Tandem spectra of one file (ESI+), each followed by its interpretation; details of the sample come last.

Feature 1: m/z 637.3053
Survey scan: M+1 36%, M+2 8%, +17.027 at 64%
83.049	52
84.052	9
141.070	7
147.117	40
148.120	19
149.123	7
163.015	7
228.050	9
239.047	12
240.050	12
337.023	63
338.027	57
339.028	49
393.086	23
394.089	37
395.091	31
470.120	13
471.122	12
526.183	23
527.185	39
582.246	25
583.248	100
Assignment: Best ion formula, uncertain: C33H51O8P2+. Another ion of the same compound would help confirm this. It comes off at 1.0 min. Energy setting: 35.

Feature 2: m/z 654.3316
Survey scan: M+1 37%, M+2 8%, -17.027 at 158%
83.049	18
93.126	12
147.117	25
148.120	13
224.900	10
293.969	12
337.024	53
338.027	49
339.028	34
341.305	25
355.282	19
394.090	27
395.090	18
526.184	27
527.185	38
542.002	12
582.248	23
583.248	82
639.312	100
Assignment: Best ion formula, uncertain: C33H54NO8P2+. This scan alone may not settle the call. It comes off at 1.0 min. Energy setting: 35.

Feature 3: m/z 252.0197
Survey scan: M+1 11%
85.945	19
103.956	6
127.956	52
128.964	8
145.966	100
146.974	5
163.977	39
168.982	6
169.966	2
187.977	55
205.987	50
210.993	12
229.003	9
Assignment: Likely inorganic or metal-containing ion. Confidence 0.80. It comes off at 1.0 min. Energy setting: 35.

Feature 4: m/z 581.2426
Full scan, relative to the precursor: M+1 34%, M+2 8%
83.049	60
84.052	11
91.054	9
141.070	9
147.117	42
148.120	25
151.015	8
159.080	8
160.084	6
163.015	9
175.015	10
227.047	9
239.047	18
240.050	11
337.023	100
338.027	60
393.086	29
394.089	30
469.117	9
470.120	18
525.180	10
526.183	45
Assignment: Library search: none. No confident formula. Fragments with one fitting formula: 147.117 C11H15+, 141.070 C11H9+, 91.054 C7H7+, 83.049 C5H7O+. It comes off at 1.0 min. Energy setting: 35.

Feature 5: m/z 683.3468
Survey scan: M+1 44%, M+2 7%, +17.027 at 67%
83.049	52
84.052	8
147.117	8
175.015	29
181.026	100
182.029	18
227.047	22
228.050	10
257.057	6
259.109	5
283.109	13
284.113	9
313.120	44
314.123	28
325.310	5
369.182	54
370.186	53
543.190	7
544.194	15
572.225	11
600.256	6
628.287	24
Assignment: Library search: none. No confident formula. Fragments with one fitting formula: 147.117 C11H15+, 83.049 C5H7O+. It comes off at 1.0 min. Energy setting: 35.

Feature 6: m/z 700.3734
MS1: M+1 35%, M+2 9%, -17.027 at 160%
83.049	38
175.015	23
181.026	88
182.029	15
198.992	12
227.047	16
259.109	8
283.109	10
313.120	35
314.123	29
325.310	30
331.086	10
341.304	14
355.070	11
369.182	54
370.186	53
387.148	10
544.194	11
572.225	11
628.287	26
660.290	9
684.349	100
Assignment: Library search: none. No confident formula. Fragments with one fitting formula: 83.049 C5H7O+. It comes off at 1.0 min. Energy setting: 35.

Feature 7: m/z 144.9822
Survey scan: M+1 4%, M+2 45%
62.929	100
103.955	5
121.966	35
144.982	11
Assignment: Likely inorganic or metal-containing ion. Confidence 0.80. It comes off at 1.1 min. Energy setting: 35.

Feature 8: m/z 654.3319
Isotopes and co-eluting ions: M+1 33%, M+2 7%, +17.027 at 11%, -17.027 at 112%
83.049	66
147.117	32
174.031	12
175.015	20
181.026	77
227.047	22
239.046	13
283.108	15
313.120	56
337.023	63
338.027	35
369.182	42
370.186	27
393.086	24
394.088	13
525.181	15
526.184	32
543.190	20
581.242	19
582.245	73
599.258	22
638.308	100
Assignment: Best ion formula, uncertain: C33H54NO8P2+. This scan alone may not settle the call. Confidence 0.76. It comes off at 1.1 min. Energy setting: 35.
Fragment ions: 83.049 C5H7O+ | 147.117 C11H15+ | 174.031 C6H9NO3P+ | 175.015 C6H8O4P+ | 181.026 C5H10O5P+ | 227.047 C10H12O4P+ | 239.046 C11H12O4P+ | 283.108 C14H20O4P+ | 313.120 C15H22O5P+ | 337.023 C11H15O8P2+ | 369.182 C19H30O5P+ | 393.086 C15H23O8P2+ | 525.181 C25H35O8P2+ | 581.242 C29H43O8P2+ (C4H11N lost)

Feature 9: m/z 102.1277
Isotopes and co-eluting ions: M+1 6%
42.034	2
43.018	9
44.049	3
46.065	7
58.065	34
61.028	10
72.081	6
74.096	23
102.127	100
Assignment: Likely Triethylamine, CCN(CC)CC (C6H15N, [M+H]+). Likely class: Organonitrogen compounds. Confidence 0.82. It comes off at 1.1 min. Energy setting: 35.
Candidates for C6H15N [M+H]+, with the chance of each: Triethylamine, CCN(CC)CC (0.82) | other (0.18)
Fragment ions: 44.049 C2H6N+ (C4H10 lost) | 46.065 C2H8N+ (C4H8 lost) | 58.065 C3H8N+ (C3H8 lost) | 72.081 C4H10N+ (C2H6 lost) | 74.096 C4H12N+ (C2H4 lost) | 102.127 precursor

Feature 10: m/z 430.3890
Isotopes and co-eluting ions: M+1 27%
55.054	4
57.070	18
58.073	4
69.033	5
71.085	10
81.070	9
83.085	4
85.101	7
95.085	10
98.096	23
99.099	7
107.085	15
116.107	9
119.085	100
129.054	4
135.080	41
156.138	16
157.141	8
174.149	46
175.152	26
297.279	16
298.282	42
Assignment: Best ion formula, uncertain: C25H52NO4+. Confidence 0.70. It comes off at 1.1 min. Energy setting: 35.
Candidates for C25H51NO4 [M+H]+, with the chance of each: CCCCCCCCCCCCCCCC(=O)OC(C)CN(CC(C)O)CC(C)O (in silico) (0.17) | other (0.83)
Fragment ions: 55.054 C4H7+ | 57.070 C4H9+ | 69.033 C4H5O+ | 71.085 C5H11+ | 81.070 C6H9+ | 83.085 C6H11+ | 85.101 C6H13+ | 95.085 C7H11+ | 98.096 C6H12N+ | 107.085 C8H11+ | 116.107 C6H14NO+ | 119.085 C9H11+ | 129.054 C6H9O3+ | 135.080 C9H11O+ | 156.138 C9H18NO+ | 174.149 C9H20NO2+ | 297.279 C19H37O2+

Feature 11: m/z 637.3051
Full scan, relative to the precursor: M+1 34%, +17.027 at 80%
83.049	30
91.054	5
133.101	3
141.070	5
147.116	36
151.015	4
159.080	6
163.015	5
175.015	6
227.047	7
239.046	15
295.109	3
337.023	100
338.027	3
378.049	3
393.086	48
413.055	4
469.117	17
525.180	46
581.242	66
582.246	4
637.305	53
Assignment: Best ion formula, uncertain: C33H51O8P2+. Confidence 0.58. It comes off at 1.1 min. Energy setting: 35.
Candidates for C33H50O8P2 [M+H]+, with the chance of each: CC(C)(C)c1ccc(OP2(=O)OCC3(CO2)COP(=O)(Oc2ccc(C(C)(C)C)cc2C(C)(C)C)OC3)c(C(C)(C)C)c1 (0.47) | other (0.53)
Fragment ions: 83.049 C5H7O+ | 91.054 C7H7+ | 141.070 C11H9+ | 147.116 C11H15+ | 159.080 C11H11O+ | 163.015 C5H8O4P+ | 175.015 C6H8O4P+ | 227.047 C10H12O4P+ | 239.046 C11H12O4P+ | 337.023 C11H15O8P2+ | 393.086 C15H23O8P2+ | 413.055 C17H19O8P2+ | 469.117 C21H27O8P2+ | 525.180 C25H35O8P2+ | 581.242 C29H43O8P2+ (C4H8 lost) | 637.305 precursor

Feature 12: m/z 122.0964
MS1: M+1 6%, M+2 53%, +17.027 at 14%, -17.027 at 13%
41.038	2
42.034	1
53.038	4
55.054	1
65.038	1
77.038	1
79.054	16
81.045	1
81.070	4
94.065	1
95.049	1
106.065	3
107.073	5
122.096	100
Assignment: [M+H]+ of C8H11N; best candidate, uncertain: 2,4,6-Trimethylpyridine, Cc1cc(C)nc(C)c1. Confidence 0.50. It comes off at 1.1 min. Energy setting: 35.
Candidates for C8H11N [M+H]+, with the chance of each: 2,4,6-Trimethylpyridine, Cc1cc(C)nc(C)c1 (0.50) | 2,3,6-trimethylpyridine, Cc1ccc(C)c(C)n1 (0.06) | other (0.44)
Fragment ions: 41.038 C3H5+ (C5H7N lost) | 42.034 C2H4N+ (C6H8 lost) | 53.038 C4H5+ (C4H7N lost) | 55.054 C4H7+ (C4H5N lost) | 65.038 C5H5+ (C3H7N lost) | 77.038 C6H5+ (C2H7N lost) | 79.054 C6H7+ (C2H5N lost) | 81.070 C6H9+ (C2H3N lost) | 106.065 C7H8N+ (CH4 lost) | 107.073 C7H9N+• | 122.096 precursor

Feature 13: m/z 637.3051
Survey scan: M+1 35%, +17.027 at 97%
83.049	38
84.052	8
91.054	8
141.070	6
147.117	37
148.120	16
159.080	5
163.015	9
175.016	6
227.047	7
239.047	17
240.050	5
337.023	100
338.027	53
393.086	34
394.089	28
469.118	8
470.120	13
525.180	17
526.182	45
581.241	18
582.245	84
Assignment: Best ion formula, uncertain: C33H51O8P2+. Confidence 0.59. It comes off at 1.1 min. Energy setting: 35.
Candidates for C33H50O8P2 [M+H]+, with the chance of each: CC(C)(C)c1ccc(OP2(=O)OCC3(CO2)COP(=O)(Oc2ccc(C(C)(C)C)cc2C(C)(C)C)OC3)c(C(C)(C)C)c1 (0.21) | CC(C)(C)c1cccc(C(C)(C)C)c1OP1(=O)OCC2(CO1)COP(=O)(Oc1c(C(C)(C)C)cccc1C(C)(C)C)OC2 (in silico) (0.06) | other (0.73)
Fragment ions: 83.049 C5H7O+ | 91.054 C7H7+ | 141.070 C11H9+ | 147.117 C11H15+ | 159.080 C11H11O+ | 163.015 C5H8O4P+ | 175.016 C6H8O4P+ | 227.047 C10H12O4P+ | 239.047 C11H12O4P+ | 337.023 C11H15O8P2+ | 393.086 C15H23O8P2+ | 469.118 C21H27O8P2+ | 525.180 C25H35O8P2+ | 581.241 C29H43O8P2+ (C4H8 lost)

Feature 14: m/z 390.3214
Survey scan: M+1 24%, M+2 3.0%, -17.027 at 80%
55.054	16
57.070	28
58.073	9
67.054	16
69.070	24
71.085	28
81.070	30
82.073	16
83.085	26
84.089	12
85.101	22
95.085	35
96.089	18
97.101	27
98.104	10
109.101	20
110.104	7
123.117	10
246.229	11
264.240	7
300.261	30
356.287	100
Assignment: Composition C21H44NO5+; not identified further. Confidence 0.92. It comes off at 1.1 min. Energy setting: 35.
Fragment ions: 55.054 C4H7+ | 57.070 C4H9+ | 67.054 C5H7+ | 69.070 C5H9+ | 71.085 C5H11+ | 81.070 C6H9+ | 83.085 C6H11+ | 85.101 C6H13+ | 95.085 C7H11+ | 97.101 C7H13+ | 109.101 C8H13+ | 123.117 C9H15+

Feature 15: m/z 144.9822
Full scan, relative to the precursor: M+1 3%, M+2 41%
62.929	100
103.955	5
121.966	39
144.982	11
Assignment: Likely inorganic or metal-containing ion. Confidence 0.80. It comes off at 1.1 min. Energy setting: 35.

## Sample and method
Species: Homo sapiens
Acquired on: Thermo Orbitrap Fusion Lumos Tribrid
Study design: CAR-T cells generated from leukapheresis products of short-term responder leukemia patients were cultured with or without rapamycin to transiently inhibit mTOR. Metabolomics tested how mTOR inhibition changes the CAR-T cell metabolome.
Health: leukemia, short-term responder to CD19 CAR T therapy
Method: HILIC positive mode
Treatment: rapamycin (mTOR inhibitor)
Material: CAR-T cells
Study: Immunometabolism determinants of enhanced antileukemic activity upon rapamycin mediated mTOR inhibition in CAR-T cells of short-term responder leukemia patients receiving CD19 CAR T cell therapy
